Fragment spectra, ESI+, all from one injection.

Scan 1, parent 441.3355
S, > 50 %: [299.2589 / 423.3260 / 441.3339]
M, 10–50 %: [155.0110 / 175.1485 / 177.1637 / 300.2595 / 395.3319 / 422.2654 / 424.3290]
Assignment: Neutral losses: H2O to 423.3260, CH2O2 to 395.3319. It comes off at 6.7 min.

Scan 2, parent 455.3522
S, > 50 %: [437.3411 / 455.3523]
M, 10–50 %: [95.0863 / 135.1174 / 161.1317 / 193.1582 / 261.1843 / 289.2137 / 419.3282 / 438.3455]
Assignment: Likely formula C30H46O3 ([M+H]+, ion C30H47O3+). Class: Prenol lipids. Estimated probability 0.74. It comes off at 6.8 min.
Fragment ions: 455.3523: C30H47O3+ (precursor); 437.3411: C30H45O2+ (loss of H2O); 261.1843: C17H25O2+; 193.1582: C13H21O+; 161.1317: C12H17+; 135.1174: C10H15+; 95.0863: C7H11+

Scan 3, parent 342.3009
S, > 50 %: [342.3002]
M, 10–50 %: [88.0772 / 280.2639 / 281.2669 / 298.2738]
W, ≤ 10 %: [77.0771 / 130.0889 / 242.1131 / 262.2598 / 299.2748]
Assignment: The ion is C20H40NO3+. It comes off at 6.7 min.

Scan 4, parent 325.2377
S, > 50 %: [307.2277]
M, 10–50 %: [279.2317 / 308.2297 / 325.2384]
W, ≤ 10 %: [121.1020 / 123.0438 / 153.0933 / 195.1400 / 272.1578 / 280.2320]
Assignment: Likely formula C19H32O4 ([M+H]+, ion C19H33O4+). Estimated probability 0.79. It comes off at 6.6 min.
Fragment ions: 325.2384: C19H33O4+ (precursor); 307.2277: C19H31O3+ (loss of H2O); 279.2317: C18H31O2+ (loss of CH2O2); 123.0438: C7H7O2+; 121.1020: C9H13+
Structure candidates for C19H32O4 [M+H]+, most likely first: 0.14 3-(1-hydroxypentylidene)-6-nonyloxane-2,4-dione, CCCCCCCCCC1CC(=O)C(=C(O)CCCC)C(=O)O1; 0.11 3-(1-hydroxyundecylidene)-6-propyloxane-2,4-dione, CCCCCCCCCCC(O)=C1C(=O)CC(CCC)OC1=O; 0.05 6-decyl-3-(1-hydroxybutylidene)oxane-2,4-dione, CCCCCCCCCCC1CC(=O)C(=C(O)CCC)C(=O)O1; 0.70 not listed

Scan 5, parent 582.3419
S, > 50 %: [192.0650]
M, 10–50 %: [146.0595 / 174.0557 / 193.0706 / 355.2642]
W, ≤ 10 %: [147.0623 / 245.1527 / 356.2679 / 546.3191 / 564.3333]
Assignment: Likely formula C34H47NO7 ([M+H]+, ion C34H48NO7+). This scan alone may not settle the call. Estimated probability 0.90. It comes off at 6.6 min.
Fragment ions: 355.2642: C24H35O2+; 192.0650: C10H10NO3+; 174.0557: C10H8NO2+; 146.0595: C9H8NO+
Structure candidates for C34H47NO7 [M+H]+, most likely first: 0.13 CC(CCC(=O)O)C1CCC2C3C(O)CC4CC(OC(=O)CC5C(=O)Nc6ccccc65)CCC4(C)C3CC(O)C12C (in silico); 0.87 not listed

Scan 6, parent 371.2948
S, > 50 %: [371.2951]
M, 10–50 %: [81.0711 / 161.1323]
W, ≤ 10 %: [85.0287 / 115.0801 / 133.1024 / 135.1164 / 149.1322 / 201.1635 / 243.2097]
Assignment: The ion is C25H39O2+. It comes off at 6.8 min.

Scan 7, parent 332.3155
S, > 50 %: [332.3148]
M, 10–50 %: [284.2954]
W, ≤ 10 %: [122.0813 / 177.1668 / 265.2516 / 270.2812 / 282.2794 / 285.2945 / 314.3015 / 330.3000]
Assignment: Ion formula probably C19H42NO3+. This scan alone may not settle the call. Estimated probability 0.90. It comes off at 6.8 min.
Fragment ions: 332.3148: C19H42NO3+ (precursor); 284.2954: C18H38NO+ (loss of CH4O2); 282.2794: C18H36NO+ (loss of CH6O2); 265.2516: C18H33O+ (loss of CH9NO2); 122.0813: C4H12NO3+

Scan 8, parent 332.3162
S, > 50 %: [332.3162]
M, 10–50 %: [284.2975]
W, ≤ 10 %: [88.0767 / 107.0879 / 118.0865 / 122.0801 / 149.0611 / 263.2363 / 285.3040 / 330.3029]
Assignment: Ion formula probably C19H42NO3+. This scan alone may not settle the call. It comes off at 6.8 min.

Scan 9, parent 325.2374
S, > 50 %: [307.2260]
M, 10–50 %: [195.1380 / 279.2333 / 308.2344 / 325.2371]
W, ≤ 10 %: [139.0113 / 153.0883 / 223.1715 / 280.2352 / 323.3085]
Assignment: Likely formula C19H32O4 ([M+H]+, ion C19H33O4+). Estimated probability 0.79. It comes off at 6.7 min.
Fragment ions: 325.2371: C19H33O4+ (precursor); 308.2344: C19H32O3+•; 307.2260: C19H31O3+ (loss of H2O); 279.2333: C18H31O2+ (loss of CH2O2); 195.1380: C12H19O2+
Structure candidates for C19H32O4 [M+H]+, most likely first: 0.14 3-(1-hydroxypentylidene)-6-nonyloxane-2,4-dione, CCCCCCCCCC1CC(=O)C(=C(O)CCCC)C(=O)O1; 0.07 6-decyl-3-(1-hydroxybutylidene)oxane-2,4-dione, CCCCCCCCCCC1CC(=O)C(=C(O)CCC)C(=O)O1; 0.05 3-(1-hydroxyundecylidene)-6-propyloxane-2,4-dione, CCCCCCCCCCC(O)=C1C(=O)CC(CCC)OC1=O; 0.74 not listed

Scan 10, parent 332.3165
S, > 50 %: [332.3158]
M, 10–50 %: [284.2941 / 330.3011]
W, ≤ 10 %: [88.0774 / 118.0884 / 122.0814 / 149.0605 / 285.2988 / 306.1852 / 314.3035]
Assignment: Ion formula probably C19H42NO3+. This scan alone may not settle the call. Estimated probability 0.78. It comes off at 6.8 min.
Fragment ions: 332.3158: C19H42NO3+ (precursor); 284.2941: C18H38NO+ (loss of CH4O2); 122.0814: C4H12NO3+

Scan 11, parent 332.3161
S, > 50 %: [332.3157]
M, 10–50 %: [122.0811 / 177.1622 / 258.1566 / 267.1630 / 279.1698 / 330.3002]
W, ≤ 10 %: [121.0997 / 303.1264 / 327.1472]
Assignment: Ion formula probably C19H42NO3+. This scan alone may not settle the call. It comes off at 6.7 min.

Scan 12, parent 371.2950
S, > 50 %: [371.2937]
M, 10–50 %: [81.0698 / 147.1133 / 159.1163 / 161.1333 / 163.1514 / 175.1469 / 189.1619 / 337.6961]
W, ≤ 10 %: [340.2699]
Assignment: The ion is C25H39O2+. It comes off at 6.9 min.

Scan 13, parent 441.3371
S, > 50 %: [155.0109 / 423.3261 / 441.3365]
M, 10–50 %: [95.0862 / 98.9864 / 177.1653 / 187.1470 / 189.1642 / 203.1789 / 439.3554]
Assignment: Ion formula probably C29H45O3+. This scan alone may not settle the call. It comes off at 6.7 min.

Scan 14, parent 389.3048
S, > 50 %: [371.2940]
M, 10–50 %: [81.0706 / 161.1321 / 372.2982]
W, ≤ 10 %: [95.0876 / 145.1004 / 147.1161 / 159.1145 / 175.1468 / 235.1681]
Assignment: The ion is C25H41O3+. Class: Steroids and steroid derivatives. This scan alone may not settle the call. Estimated probability 0.98. It comes off at 6.9 min.
Fragment ions: 371.2940: C25H39O2+ (loss of H2O); 161.1321: C12H17+; 147.1161: C11H15+; 145.1004: C11H13+; 81.0706: C6H9+
Structure candidates for C25H42O4 [M+H-H2O]+, most likely first: 0.20 Methyl Deoxycholate, COC(=O)CCC(C)C1CCC2C3CCC4CC(O)CCC4(C)C3CC(O)C12C; 0.03 COC1CCC2(C)C(CCC3C2CC(O)C2(C)C(C(C)CCC(=O)O)CCC32)C1; 0.77 not listed

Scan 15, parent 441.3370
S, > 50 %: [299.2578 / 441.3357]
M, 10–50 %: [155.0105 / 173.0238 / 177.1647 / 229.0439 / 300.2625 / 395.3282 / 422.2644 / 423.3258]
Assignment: Ion formula probably C29H45O3+. This scan alone may not settle the call. Estimated probability 0.83. It comes off at 6.7 min.
Fragment ions: 441.3357: C29H45O3+ (precursor); 423.3258: C29H43O2+ (loss of H2O); 299.2578: C18H35O3+; 177.1647: C13H21+
Structure candidates for C29H44O3 [M+H]+, most likely first: 0.10 Pfaffic acid, CC12CCC3(C(=O)O)C(C1)C1=CCC4C5(C)CCC(O)C(C)(C)C5CCC4(C)C1(C)CC23; 0.90 not listed

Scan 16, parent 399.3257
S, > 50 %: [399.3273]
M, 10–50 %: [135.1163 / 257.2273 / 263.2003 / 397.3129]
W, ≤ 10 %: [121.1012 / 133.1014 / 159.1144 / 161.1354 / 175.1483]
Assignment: The ion is C27H43O2+. It comes off at 6.9 min.

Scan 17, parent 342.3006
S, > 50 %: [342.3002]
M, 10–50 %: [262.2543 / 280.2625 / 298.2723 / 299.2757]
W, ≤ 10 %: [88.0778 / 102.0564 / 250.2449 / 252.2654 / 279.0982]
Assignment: Ion formula probably C20H40NO3+. It comes off at 6.7 min.

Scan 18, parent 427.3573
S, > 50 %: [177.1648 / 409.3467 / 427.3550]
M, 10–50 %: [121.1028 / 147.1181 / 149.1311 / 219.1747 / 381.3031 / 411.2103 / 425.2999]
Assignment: The ion is C29H47O2+. It comes off at 6.6 min.

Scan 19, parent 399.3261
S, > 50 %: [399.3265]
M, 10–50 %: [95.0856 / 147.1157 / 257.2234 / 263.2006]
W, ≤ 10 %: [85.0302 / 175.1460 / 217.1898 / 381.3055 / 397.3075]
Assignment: Ion formula probably C27H43O2+. It comes off at 6.9 min.

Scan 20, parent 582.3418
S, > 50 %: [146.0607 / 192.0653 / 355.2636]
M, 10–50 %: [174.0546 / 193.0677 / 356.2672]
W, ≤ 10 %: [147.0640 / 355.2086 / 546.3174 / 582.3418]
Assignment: Likely formula C34H47NO7 ([M+H]+, ion C34H48NO7+). Class: Steroids and steroid derivatives. This scan alone may not settle the call. Estimated probability 0.91. It comes off at 6.7 min.
Fragment ions: 582.3418: C34H48NO7+ (precursor); 355.2636: C24H35O2+; 192.0653: C10H10NO3+; 174.0546: C10H8NO2+; 146.0607: C9H8NO+
Structure candidates for C34H47NO7 [M+H]+, most likely first: 0.15 CC(CCC(=O)O)C1CCC2C3C(O)CC4CC(OC(=O)CC5C(=O)Nc6ccccc65)CCC4(C)C3CC(O)C12C (in silico); 0.85 not listed

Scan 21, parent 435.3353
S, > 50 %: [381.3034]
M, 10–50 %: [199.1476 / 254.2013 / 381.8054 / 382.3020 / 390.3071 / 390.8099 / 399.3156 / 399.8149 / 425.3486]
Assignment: Neutral losses: 2 H2O to 399.3156, 3 H2O to 381.3034. It comes off at 6.6 min.

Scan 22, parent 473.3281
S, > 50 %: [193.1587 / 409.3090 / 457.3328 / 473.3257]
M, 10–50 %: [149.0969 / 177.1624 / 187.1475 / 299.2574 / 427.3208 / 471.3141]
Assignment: Likely formula C29H44O5 ([M+H]+, ion C29H45O5+). It comes off at 6.9 min.

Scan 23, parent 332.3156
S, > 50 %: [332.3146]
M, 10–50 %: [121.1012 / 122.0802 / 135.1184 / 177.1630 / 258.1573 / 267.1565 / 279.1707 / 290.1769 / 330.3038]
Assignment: Ion formula probably C19H42NO3+. This scan alone may not settle the call. It comes off at 6.7 min.

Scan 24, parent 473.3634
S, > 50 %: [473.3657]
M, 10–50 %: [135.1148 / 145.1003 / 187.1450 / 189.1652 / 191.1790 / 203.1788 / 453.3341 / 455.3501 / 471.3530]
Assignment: The ion is C30H49O4+. It comes off at 6.8 min.

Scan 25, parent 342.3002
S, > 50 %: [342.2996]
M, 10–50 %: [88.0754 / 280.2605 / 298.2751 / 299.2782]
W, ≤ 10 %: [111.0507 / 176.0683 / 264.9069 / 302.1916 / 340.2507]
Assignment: Ion formula probably C20H40NO3+. It comes off at 6.7 min.

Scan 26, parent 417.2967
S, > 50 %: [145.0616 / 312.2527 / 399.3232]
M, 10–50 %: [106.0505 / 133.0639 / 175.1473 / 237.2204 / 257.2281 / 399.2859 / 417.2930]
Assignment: Likely formula C21H40N2O6 ([M+H]+, ion C21H41N2O6+). This scan alone may not settle the call. Estimated probability 0.85. It comes off at 6.9 min.
Fragment ions: 417.2930: C21H41N2O6+ (precursor); 399.2859: C21H39N2O5+ (loss of H2O); 312.2527: C18H34NO3+; 237.2204: C16H29O+; 145.0616: C5H9N2O3+; 133.0639: C9H9O+; 106.0505: C3H8NO3+
Structure candidates for C21H40N2O6 [M+H]+, most likely first: 0.11 CCCCCCCCCCCCCC(O)CC(=O)NCC(=O)NC(CO)C(=O)O (in silico); 0.04 CC(C)CCCCCCCCCCC(O)CC(=O)NCC(=O)NC(CO)C(=O)O (in silico); 0.85 not listed

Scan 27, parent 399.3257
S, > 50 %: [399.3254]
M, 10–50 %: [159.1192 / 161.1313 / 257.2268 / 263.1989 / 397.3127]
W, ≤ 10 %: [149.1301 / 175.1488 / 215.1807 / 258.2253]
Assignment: The ion is C27H43O2+. It comes off at 6.9 min.

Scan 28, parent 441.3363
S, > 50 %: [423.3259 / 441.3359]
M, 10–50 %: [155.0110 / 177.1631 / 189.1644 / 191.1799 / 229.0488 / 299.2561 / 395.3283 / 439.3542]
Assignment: Ion formula probably C29H45O3+. This scan alone may not settle the call. It comes off at 6.7 min.

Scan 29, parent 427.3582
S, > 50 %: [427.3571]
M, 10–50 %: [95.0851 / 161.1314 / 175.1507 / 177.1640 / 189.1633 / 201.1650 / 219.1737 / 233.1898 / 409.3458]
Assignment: The ion is C29H47O2+. This scan alone may not settle the call. Estimated probability 0.96. It comes off at 6.8 min.
Fragment ions: 427.3571: C29H47O2+ (precursor); 409.3458: C29H45O+ (loss of H2O); 233.1898: C16H25O+; 219.1737: C15H23O+; 189.1633: C14H21+; 177.1640: C13H21+; 95.0851: C7H11+
Structure candidates for C29H46O2 [M+H]+, most likely first: 0.14 CC(C)=CC(=O)CC(C)C1CCC2C3CC=C4C(C)(C)C(O)CCC4(C)C3CCC12C; 0.04 CC(C)=CCC(=O)C(C)C1CCC2C3CC=C4C(C)(C)C(O)CCC4(C)C3CCC12C; 0.82 not listed

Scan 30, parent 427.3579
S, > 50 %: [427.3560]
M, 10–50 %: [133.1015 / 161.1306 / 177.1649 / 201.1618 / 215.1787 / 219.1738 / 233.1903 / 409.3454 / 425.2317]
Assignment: Likely formula C29H46O2 ([M+H]+, ion C29H47O2+). Class: Prenol lipids. Estimated probability 0.71. It comes off at 6.8 min.
Fragment ions: 427.3560: C29H47O2+ (precursor); 409.3454: C29H45O+ (loss of H2O); 233.1903: C16H25O+; 219.1738: C15H23O+; 215.1787: C16H23+; 177.1649: C13H21+; 133.1015: C10H13+

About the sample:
Source: Mus musculus
Acquired on: maXis
This injection: material: cecum; treatment: Streptococcus with saline
Data set: CalTech murine model autism study
